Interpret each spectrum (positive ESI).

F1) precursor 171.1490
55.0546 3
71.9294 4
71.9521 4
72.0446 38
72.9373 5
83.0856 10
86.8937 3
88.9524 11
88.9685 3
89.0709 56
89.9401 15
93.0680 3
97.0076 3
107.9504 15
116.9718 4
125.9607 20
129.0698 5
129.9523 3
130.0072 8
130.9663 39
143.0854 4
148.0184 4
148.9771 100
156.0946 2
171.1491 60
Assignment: Ion formula probably C9H19N2O+. tR 3.6 min.

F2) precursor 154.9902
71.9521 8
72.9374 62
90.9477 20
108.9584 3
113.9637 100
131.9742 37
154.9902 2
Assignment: Likely inorganic or metal-containing ion. tR 3.7 min.

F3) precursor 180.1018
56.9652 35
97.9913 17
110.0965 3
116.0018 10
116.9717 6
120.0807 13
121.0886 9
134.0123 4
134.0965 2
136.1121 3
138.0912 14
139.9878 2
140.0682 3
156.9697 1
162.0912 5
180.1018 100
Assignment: Composition C10H14NO2+; not identified further. tR 3.7 min.

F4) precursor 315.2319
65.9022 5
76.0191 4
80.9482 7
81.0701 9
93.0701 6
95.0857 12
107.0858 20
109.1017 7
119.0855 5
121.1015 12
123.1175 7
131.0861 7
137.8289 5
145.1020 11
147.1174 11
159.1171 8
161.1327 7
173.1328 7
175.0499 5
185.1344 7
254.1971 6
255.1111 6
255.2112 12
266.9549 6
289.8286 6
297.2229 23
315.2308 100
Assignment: Composition C21H31O2+; not identified further. tR 3.7 min.
Peak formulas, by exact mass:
  315.2308: C21H31O2+ (precursor)
  255.2112: C19H27+ (C2H4O2 lost)
  173.1328: C13H17+
  161.1327: C12H17+
  159.1171: C12H15+
  147.1174: C11H15+
  145.1020: C11H13+
  131.0861: C10H11+
  123.1175: C9H15+
  121.1015: C9H13+
  119.0855: C9H11+
  109.1017: C8H13+
  107.0858: C8H11+
  95.0857: C7H11+
  93.0701: C7H9+
  81.0701: C6H9+
Ranked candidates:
  16-Dehydropregnenolone, CC(=O)C1=CCC2C3CC=C4CC(O)CCC4(C)C3CCC12C as [M+H]+ (10%)
  5beta-dihydrodeoxycorticosterone, CC12CCC(=O)CC1CCC1C2CCC2(C)C(C(=O)CO)CCC12 as [M+H-H2O]+ (5%)
  something else (85%)

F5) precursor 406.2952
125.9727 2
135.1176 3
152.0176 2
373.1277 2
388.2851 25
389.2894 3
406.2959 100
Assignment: Composition C24H40NO4+; not identified further. This scan alone may not settle the call. tR 3.7 min.
Peak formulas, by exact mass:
  406.2959: C24H40NO4+ (precursor)
  388.2851: C24H38NO3+ (H2O lost)
  135.1176: C10H15+
Ranked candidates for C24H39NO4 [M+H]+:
  CC(CC(O)C=CC1C(O)CC2C1CC1CCCC(C(=O)O)N12)C1CCCCC1 (6%)
  CC(CC1CCCCC1)C(O)C=CC1C(O)CC2C1CC1CCCC(C(=O)O)N12 (5%)
  CC(C(O)C=CC1C(O)CC2C1CC1CCCC(C(=O)O)N12)C1CCCCCC1 (3%)
  something else (86%)

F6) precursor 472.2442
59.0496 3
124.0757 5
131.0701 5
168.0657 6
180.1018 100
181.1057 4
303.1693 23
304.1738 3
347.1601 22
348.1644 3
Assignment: By mass alone: 168.0657 C8H10NO3+, 124.0757 C7H10NO+. Tentative formulas, best first: C25H34N3O6+, score 0.46. tR 3.8 min.

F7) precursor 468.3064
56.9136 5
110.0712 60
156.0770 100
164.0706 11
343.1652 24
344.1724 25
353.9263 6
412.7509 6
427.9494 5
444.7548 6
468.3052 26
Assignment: Ion formula probably C24H42N3O6+. This scan alone may not settle the call. tR 3.8 min.
Peak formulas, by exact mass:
  468.3052: C24H42N3O6+ (precursor)
  164.0706: C9H10NO2+
  156.0770: C6H10N3O2+
  110.0712: C5H8N3+

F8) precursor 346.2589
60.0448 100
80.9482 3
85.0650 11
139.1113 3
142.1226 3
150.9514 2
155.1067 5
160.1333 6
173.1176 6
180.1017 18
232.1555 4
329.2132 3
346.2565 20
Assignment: Ion formula probably C18H36NO5+. This scan alone may not settle the call. tR 3.8 min.
Peak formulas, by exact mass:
  346.2565: C18H36NO5+ (precursor)
  180.1017: C10H14NO2+
  173.1176: C9H17O3+
  160.1333: C8H18NO2+
  155.1067: C9H15O2+
  85.0650: C5H9O+
  60.0448: C2H6NO+

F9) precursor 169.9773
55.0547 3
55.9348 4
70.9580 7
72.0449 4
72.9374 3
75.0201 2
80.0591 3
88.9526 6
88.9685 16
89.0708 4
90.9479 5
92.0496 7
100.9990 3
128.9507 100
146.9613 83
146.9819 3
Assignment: Likely inorganic or metal-containing ion. tR 3.8 min.

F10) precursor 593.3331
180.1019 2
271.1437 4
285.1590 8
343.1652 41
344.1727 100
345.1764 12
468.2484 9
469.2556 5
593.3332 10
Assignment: Ion C33H45N4O6+, likely [M+H]+ of C33H44N4O6; structure open. tR 3.8 min.
Peak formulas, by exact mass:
  593.3332: C33H45N4O6+ (precursor)
  468.2484: C26H34N3O5+
  344.1727: C19H24N2O4+•
  343.1652: C19H23N2O4+
  285.1590: C17H21N2O2+
Ranked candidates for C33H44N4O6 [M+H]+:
  CCC1=C(C)C(Cc2[nH]c(C=C3N=C(CC4NC(=O)C(C)C4CC)C(C)=C3CCC(=O)O)c(CCC(=O)O)c2C)NC1=O (in silico) (16%)
  something else (84%)

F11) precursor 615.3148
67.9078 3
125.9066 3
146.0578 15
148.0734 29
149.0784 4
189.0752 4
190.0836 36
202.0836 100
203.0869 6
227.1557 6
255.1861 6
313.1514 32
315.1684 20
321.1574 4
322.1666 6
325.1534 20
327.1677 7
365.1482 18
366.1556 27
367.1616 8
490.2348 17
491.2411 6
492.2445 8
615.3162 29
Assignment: Tentatively Urobilinogen, CCC1=C(C)C(Cc2[nH]c(Cc3[nH]c(CC4NC(=O)C(C)=C4CC)c(C)c3CCC(=O)O)c(CCC(=O)O)c2C)NC1=O (C33H44N4O6, [M+Na]+). Class: Tetrapyrroles and derivatives. tR 3.9 min.
Peak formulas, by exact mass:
  615.3162: C33H44N4NaO6+ (precursor)
  366.1556: C19H23N2NaO4+•
  327.1677: C17H24N2NaO3+
  315.1684: C16H24N2NaO3+
  255.1861: C17H23N2+
  202.0836: C10H13NNaO2+
  190.0836: C9H13NNaO2+
  148.0734: C7H11NNaO+
  146.0578: C7H9NNaO+
Ranked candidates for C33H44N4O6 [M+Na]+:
  Urobilinogen, CCC1=C(C)C(Cc2[nH]c(Cc3[nH]c(CC4NC(=O)C(C)=C4CC)c(C)c3CCC(=O)O)c(CCC(=O)O)c2C)NC1=O (69%)
  CCC1=C(C)C(Cc2[nH]c(Cc3[nH]c(CC4NC(=O)C(CC)=C4C)c(C)c3CCC(=O)O)c(CCC(=O)O)c2C)NC1=O (8%)
  something else (23%)

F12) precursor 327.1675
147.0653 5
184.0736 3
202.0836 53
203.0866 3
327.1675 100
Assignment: Ion formula probably C17H24N2NaO3+. tR 3.9 min.
Peak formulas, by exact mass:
  327.1675: C17H24N2NaO3+ (precursor)
  202.0836: C10H13NNaO2+
  184.0736: C10H11NNaO+

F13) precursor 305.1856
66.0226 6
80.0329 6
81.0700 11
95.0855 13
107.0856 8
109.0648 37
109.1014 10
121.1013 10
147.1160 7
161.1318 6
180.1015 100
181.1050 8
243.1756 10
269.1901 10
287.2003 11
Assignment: Ion formula probably C17H25N2O3+. This scan alone may not settle the call. tR 3.9 min.
Peak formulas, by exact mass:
  180.1015: C10H14NO2+
  161.1318: C12H17+
  147.1160: C11H15+
  121.1013: C9H13+
  109.1014: C8H13+
  109.0648: C7H9O+
  107.0856: C8H11+
  95.0855: C7H11+
  81.0700: C6H9+

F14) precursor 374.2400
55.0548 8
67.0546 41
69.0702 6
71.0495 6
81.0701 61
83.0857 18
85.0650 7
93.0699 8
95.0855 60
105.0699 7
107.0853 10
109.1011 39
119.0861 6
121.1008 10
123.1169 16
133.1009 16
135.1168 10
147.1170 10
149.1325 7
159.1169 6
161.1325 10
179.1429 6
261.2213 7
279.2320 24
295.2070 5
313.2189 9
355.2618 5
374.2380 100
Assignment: By mass alone: 161.1325 C12H17+, 159.1169 C12H15+, 149.1325 C11H17+, 147.1170 C11H15+, 135.1168 C10H15+, 133.1009 C10H13+, 123.1169 C9H15+, 121.1008 C9H13+, 119.0861 C9H11+, 109.1011 C8H13+, 107.0853 C8H11+, 105.0699 C8H9+, 95.0855 C7H11+, 93.0699 C7H9+, 85.0650 C5H9O+, 83.0857 C6H11+, 81.0701 C6H9+, 71.0495 C4H7O+, 69.0702 C5H9+, 67.0546 C5H7+, 55.0548 C4H7+. tR 4.0 min.

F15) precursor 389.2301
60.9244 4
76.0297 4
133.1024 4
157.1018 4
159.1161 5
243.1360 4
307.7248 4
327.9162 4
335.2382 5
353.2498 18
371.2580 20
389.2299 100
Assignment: Ion formula probably C21H34NaO5+. This scan alone may not settle the call. tR 4.0 min.

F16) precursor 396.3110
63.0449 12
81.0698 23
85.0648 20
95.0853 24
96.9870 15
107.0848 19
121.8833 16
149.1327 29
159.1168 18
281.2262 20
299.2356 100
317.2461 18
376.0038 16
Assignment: Composition C23H42NO4+; not identified further. tR 4.0 min.
Peak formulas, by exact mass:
  281.2262: C21H29+
  159.1168: C12H15+
  149.1327: C11H17+
  107.0848: C8H11+
  95.0853: C7H11+
  85.0648: C5H9O+
  81.0698: C6H9+
  63.0449: C2H7O2+
Ranked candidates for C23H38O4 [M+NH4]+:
  CC(=O)C1C(OCCO)CC2C3CCC4CC(O)CCC4(C)C3CCC21C (12%)
  CC(O)C1CCC2C3CCC4CC(O)CCC4(C)C3CC3(OCCO3)C12C (8%)
  CC1(C2CCC3C4CCC5CC(O)CCC5(C)C4C(O)CC32C)OCCO1 (4%)
  CC(=O)C1CCC2C3CCC4CC(O)C(OCCO)CC4(C)C3CCC12C (in silico) (3%)
  something else (73%)

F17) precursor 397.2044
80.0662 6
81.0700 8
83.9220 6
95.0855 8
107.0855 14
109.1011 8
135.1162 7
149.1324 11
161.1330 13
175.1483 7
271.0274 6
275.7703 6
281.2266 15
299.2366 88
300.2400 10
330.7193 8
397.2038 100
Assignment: Ion C21H33O5S+, likely [M+H]+ of C21H32O5S; structure open. Class: Steroids and steroid derivatives. tR 4.0 min.
Peak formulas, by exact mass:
  397.2038: C21H33O5S+ (precursor)
  299.2366: C21H31O+ (H2O4S lost)
  175.1483: C13H19+
  161.1330: C12H17+
  149.1324: C11H17+
  135.1162: C10H15+
  109.1011: C8H13+
  107.0855: C8H11+
  95.0855: C7H11+
  81.0700: C6H9+
Ranked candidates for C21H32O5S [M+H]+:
  CC(=O)C1=CCC2C3CCC4CC(OS(=O)(=O)O)CCC4(C)C3CCC12C (in silico) (9%)
  CC(=O)C1CCC2C3CC=C4CCCC(OS(=O)(=O)O)C4(C)C3CCC12C (3%)
  something else (88%)

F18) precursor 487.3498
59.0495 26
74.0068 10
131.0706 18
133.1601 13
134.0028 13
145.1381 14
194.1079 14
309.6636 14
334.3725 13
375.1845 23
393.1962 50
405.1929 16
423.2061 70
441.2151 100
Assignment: By mass alone: 131.0706 C6H11O3+, 59.0495 C3H7O+. tR 4.1 min.

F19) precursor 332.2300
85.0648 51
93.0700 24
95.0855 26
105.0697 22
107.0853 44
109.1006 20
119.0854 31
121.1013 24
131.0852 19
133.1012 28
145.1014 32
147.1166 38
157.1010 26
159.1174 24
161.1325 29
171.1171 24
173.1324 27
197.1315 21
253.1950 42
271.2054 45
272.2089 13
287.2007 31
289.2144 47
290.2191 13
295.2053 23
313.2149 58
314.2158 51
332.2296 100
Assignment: Composition C21H31O3+; not identified further. The selected precursor is its M+1 isotope peak. tR 4.1 min.

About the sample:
Organism or sample type: Rattus
Mass spectrometer: Q Exactive
Preparation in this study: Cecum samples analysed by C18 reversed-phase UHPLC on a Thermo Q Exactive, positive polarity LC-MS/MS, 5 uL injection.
Material: cecum
Method: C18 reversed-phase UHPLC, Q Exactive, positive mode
Project: SEED - Rat Cecum
